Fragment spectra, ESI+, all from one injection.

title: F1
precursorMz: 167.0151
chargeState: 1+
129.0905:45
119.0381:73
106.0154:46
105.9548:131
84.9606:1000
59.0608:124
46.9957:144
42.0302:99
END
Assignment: Likely inorganic or metal-containing ion. A better scan would help confirm this. RT = 0.1 min

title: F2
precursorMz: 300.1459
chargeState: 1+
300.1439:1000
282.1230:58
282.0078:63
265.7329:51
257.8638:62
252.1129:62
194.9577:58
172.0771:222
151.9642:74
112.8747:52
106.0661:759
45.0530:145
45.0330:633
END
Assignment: Fragments with one fitting formula: 106.0661 C7H8N+, 45.0330 C2H5O+. Tentative formulas, best first: C14H23ClN3O2+ (48% of fragment height). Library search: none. RT = 0.5 min

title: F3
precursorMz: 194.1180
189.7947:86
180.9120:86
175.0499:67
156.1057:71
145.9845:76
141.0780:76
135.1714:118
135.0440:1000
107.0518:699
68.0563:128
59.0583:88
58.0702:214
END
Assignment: Composition C11H16NO2+; not identified further. A better scan would help confirm this. Some main peaks are unassigned, so the spectrum may be mixed. RT = 0.4 min

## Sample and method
Organism or sample type: Arabidopsis thaliana
Genotype: transgenic line 111 (introduced gene)
Method: Q-TOF positive MS/MS
Study: Metabolomics Workbench ST000320 - GNPS - Single treatment gene impact on Arabidopsis metabolites
Keywords: Metabolomics Workbench, ST000320, Metabolomics
MassIVE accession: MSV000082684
